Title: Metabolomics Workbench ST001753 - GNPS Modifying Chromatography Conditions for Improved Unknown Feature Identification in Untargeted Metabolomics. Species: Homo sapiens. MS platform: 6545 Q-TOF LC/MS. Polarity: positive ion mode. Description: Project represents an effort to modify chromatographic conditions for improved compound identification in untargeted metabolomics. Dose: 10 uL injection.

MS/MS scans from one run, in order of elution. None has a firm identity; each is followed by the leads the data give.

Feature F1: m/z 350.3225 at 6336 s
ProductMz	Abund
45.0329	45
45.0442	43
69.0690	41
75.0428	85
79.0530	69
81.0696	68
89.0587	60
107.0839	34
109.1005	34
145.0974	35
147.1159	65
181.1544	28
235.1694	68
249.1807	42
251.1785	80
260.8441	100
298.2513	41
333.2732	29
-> Fragments with one fitting formula: 147.1159 C11H15+, 109.1005 C8H13+, 89.0587 C4H9O2+, 81.0696 C6H9+, 69.0690 C5H9+, 45.0329 C2H5O+. Often a marker: 89.0587 (polyethylene glycol unit); isomers are possible.

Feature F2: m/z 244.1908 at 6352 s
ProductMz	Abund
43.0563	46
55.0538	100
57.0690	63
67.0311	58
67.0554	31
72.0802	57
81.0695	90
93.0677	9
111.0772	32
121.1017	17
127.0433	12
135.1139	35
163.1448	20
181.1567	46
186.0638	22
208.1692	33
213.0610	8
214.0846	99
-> Best ion formula, uncertain: C13H26NO3+.

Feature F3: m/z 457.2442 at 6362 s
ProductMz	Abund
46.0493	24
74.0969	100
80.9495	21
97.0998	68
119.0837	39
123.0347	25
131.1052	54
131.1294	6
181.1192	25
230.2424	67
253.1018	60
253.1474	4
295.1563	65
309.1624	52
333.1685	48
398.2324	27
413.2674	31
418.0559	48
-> Fragments with one fitting formula: 131.1294 C5H15N4+, 74.0969 C4H12N+.

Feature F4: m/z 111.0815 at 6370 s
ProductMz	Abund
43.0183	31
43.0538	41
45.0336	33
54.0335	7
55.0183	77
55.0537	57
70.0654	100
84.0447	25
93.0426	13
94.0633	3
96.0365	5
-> Losses from the precursor: C4H8 to 55.0183, C5H8 to 43.0183. Fragments with one fitting formula: 55.0537 C4H7+, 55.0183 C3H3O+, 45.0336 C2H5O+, 43.0538 C3H7+, 43.0183 C2H3O+.

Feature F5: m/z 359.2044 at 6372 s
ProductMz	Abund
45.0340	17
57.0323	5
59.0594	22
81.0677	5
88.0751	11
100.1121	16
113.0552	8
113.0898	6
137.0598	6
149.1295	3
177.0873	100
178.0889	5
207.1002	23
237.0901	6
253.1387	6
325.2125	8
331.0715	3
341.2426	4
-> Fragments with one fitting formula: 100.1121 C6H14N+, 88.0751 C4H10NO+, 59.0594 C2H7N2+, 45.0340 C2H5O+.

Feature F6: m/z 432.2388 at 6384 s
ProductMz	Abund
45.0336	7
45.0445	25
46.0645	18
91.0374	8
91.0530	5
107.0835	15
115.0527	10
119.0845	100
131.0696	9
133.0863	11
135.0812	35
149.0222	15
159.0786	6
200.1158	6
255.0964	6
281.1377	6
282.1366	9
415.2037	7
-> Fragments with one fitting formula: 133.0863 C6H13O3+, 119.0845 C9H11+, 46.0645 C2H8N+, 45.0336 C2H5O+.

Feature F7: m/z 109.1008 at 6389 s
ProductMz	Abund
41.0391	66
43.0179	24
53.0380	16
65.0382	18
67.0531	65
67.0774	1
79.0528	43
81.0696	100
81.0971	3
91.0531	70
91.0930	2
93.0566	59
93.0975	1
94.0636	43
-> Composition C8H13+; not identified further.

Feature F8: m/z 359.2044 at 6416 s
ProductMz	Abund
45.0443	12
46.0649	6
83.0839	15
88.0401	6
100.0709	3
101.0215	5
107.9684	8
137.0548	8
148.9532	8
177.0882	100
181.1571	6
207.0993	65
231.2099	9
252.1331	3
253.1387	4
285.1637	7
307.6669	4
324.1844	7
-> Fragments with one fitting formula: 88.0401 C3H6NO2+, 46.0649 C2H8N+.

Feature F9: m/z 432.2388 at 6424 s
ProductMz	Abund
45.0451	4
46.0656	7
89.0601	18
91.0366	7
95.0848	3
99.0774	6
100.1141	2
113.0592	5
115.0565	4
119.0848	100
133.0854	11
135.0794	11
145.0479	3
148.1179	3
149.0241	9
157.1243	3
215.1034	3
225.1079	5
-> Fragments with one fitting formula: 119.0848 C9H11+, 89.0601 C4H9O2+, 46.0656 C2H8N+. Often a marker: 89.0601 (polyethylene glycol unit); isomers are possible.

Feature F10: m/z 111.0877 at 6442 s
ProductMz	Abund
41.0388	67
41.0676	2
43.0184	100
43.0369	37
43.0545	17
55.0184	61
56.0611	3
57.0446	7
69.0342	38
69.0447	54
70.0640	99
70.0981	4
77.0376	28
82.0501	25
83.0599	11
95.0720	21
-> Fragments with one fitting formula: 43.0545 C3H7+.

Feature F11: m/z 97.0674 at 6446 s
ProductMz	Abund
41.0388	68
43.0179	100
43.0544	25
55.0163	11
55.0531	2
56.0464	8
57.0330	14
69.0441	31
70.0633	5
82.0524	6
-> Unassigned.

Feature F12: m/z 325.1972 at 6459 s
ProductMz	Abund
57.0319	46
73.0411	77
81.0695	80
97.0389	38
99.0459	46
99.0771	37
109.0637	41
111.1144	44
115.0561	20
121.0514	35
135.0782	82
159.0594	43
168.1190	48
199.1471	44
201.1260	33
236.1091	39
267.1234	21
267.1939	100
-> Fragments with one fitting formula: 97.0389 C4H5N2O+, 81.0695 C6H9+.

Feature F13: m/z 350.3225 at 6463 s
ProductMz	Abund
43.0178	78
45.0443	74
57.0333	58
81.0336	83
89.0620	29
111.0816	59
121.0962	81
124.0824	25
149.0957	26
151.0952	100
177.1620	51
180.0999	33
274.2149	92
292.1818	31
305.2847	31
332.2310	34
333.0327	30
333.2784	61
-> Fragments with one fitting formula: 121.0962 C4H13N2O2+, 81.0336 C5H5O+, 57.0333 C3H5O+, 43.0178 C2H3O+.

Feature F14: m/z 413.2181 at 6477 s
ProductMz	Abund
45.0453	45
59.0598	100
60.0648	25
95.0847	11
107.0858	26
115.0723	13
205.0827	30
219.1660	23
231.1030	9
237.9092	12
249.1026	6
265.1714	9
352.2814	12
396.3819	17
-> Fragments with one fitting formula: 107.0858 C8H11+, 95.0847 C7H11+, 59.0598 C2H7N2+.

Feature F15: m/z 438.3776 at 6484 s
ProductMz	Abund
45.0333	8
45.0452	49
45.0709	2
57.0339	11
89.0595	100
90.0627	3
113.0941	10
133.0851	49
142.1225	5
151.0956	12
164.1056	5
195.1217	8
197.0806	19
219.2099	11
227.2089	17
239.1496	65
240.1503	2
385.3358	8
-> [M+NH4]+ of C23H48O6; a weak lead is 2-[2-[2-[2-(2-tridecoxyethoxy)ethoxy]ethoxy]ethoxy]ethanol, CCCCCCCCCCCCCOCCOCCOCCOCCOCCO or something close to it. Class: Organooxygen compounds.
Assigned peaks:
  m/z 45.0333 C2H5O+
  m/z 57.0339 C3H5O+
  m/z 151.0956 C6H15O4+
  m/z 195.1217 C8H19O5+
  m/z 219.2099 C16H27+
  m/z 239.1496 C10H23O6+ loss of C13H29N
Ranked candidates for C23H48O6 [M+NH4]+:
  2-[2-[2-[2-(2-tridecoxyethoxy)ethoxy]ethoxy]ethoxy]ethanol, CCCCCCCCCCCCCOCCOCCOCCOCCOCCO 18%
  CCCCCCCCCCCC(C)OCCOCCOCCOCCOCCO (in silico) 5%
  other 77%

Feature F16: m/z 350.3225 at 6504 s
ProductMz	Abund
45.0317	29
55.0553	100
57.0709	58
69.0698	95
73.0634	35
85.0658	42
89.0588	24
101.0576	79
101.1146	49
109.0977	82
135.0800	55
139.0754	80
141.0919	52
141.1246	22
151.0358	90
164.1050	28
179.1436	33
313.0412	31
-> Fragments with one fitting formula: 89.0588 C4H9O2+, 69.0698 C5H9+. Often a marker: 89.0588 (polyethylene glycol unit); isomers are possible.

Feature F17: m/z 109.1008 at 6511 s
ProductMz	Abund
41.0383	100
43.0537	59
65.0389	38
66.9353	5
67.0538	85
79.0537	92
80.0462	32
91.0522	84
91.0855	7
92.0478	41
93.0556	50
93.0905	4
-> Best ion formula, uncertain: C8H13+.
Assigned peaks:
  m/z 41.0383 C3H5+ loss of C5H8
  m/z 43.0537 C3H7+ loss of C5H6
  m/z 65.0389 C5H5+ loss of C3H8
  m/z 67.0538 C5H7+ loss of C3H6
  m/z 79.0537 C6H7+ loss of C2H6

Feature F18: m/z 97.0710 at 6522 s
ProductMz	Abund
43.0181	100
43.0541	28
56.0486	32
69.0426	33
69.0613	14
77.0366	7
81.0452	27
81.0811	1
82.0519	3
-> No annotation.

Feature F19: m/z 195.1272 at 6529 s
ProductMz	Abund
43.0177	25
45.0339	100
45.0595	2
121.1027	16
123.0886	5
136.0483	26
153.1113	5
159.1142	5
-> Fragments with one fitting formula: 45.0339 C2H5O+.

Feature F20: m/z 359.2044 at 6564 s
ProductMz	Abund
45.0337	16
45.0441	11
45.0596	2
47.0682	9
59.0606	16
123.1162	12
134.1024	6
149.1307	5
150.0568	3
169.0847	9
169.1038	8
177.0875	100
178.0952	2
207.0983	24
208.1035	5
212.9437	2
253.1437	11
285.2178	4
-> Fragments with one fitting formula: 123.1162 C9H15+, 59.0606 C2H7N2+, 45.0337 C2H5O+.

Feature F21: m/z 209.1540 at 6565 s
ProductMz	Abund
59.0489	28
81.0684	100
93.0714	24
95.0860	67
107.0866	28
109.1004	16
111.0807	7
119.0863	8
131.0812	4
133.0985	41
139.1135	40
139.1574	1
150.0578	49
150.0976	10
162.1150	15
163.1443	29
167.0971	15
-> Best ion formula, uncertain: C13H21O2+. A better scan would help confirm this.

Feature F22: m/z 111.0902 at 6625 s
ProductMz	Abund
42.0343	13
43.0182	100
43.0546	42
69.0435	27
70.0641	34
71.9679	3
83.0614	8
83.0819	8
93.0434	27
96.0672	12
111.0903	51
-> Losses from the precursor: C3H6 to 69.0435. Fragments with one fitting formula: 70.0641 C4H8N+, 43.0546 C3H7+, 42.0343 C2H4N+. Often a marker: 70.0641 (proline immonium); isomers are possible.

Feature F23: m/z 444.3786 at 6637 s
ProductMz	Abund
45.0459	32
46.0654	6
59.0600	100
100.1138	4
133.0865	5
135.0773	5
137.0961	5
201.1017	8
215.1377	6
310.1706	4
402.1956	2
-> Fragments with one fitting formula: 137.0961 C9H13O+, 59.0600 C2H7N2+, 46.0654 C2H8N+.

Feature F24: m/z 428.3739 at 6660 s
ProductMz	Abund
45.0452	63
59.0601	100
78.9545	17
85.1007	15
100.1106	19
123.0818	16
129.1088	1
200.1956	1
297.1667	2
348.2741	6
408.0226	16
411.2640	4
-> Fragments with one fitting formula: 85.1007 C6H13+, 59.0601 C2H7N2+. Formula candidates: C26H46N5+ (47% of fragment height).

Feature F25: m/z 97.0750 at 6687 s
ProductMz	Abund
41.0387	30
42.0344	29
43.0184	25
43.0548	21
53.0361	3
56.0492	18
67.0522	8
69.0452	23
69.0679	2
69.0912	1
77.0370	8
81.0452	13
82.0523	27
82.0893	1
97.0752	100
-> Fragments with one fitting formula: 81.0452 C4H5N2+, 69.0452 C3H5N2+, 56.0492 C3H6N+, 43.0548 C3H7+, 42.0344 C2H4N+, 41.0387 C3H5+.
